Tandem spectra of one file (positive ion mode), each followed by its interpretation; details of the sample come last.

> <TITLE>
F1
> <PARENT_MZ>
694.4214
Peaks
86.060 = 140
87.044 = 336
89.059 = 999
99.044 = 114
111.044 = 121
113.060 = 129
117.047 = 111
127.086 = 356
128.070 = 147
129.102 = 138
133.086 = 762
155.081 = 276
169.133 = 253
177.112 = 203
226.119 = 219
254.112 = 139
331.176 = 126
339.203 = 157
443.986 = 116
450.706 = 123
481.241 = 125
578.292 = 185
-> Ion formula probably C30H64NO16+. The call may need more than this one scan. The spectrum may be mixed. Elutes at 1.6 min. CE 35.
Fragment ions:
87.044 = C4H7O2+
89.059 = C4H9O2+
99.044 = C5H7O2+
111.044 = C6H7O2+
113.060 = C6H9O2+
133.086 = C6H13O3+
177.112 = C8H17O4+
226.119 = C12H18O4+•
331.176 = C19H25NO4+•
339.203 = C18H29NO5+•

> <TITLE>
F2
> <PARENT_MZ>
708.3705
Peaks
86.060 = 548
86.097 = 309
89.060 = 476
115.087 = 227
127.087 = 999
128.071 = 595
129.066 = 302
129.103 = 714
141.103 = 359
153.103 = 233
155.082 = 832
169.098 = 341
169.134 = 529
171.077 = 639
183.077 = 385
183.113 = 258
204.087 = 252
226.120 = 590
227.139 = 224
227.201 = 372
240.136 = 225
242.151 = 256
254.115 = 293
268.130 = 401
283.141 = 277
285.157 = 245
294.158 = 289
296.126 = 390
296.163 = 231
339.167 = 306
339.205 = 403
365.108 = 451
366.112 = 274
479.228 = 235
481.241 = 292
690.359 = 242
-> Neutral losses: H2O to 690.359. By mass alone: 115.087 C5H11N2O+, 89.060 C4H9O2+, 86.097 C5H12N+, 86.060 C4H8NO+. Elutes at 1.6 min. CE 35.

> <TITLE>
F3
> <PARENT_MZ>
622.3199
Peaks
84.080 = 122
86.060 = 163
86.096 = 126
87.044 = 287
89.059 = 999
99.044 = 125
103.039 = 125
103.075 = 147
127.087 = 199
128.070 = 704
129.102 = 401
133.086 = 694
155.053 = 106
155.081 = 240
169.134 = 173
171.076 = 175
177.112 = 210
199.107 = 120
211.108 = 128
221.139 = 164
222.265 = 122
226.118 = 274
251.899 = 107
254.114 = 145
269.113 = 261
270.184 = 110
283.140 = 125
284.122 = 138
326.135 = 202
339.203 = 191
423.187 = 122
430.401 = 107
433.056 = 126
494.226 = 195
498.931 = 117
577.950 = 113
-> By mass alone: 171.076 C7H11N2O3+, 169.134 C9H17N2O+, 155.081 C7H11N2O2+, 133.086 C6H13O3+, 129.102 C6H13N2O+, 128.070 C6H10NO2+, 127.087 C6H11N2O+, 103.075 C5H11O2+, 103.039 C4H7O3+, 99.044 C5H7O2+, 89.059 C4H9O2+, 87.044 C4H7O2+, 86.096 C5H12N+, 86.060 C4H8NO+, 84.080 C5H10N+. Elutes at 1.6 min. CE 35.

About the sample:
Source: Homo sapiens
Mass spectrometer: Obitrap ID-X Tribrid
Study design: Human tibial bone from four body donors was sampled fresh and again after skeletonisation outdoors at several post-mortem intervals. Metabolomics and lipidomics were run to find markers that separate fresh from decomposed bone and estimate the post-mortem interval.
Time: 2-10 days (fresh, pre-placement)
Clinical group: deceased body donor
Material: tibial bone
Method: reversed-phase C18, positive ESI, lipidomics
Decomposition stage: Fresh
Dataset: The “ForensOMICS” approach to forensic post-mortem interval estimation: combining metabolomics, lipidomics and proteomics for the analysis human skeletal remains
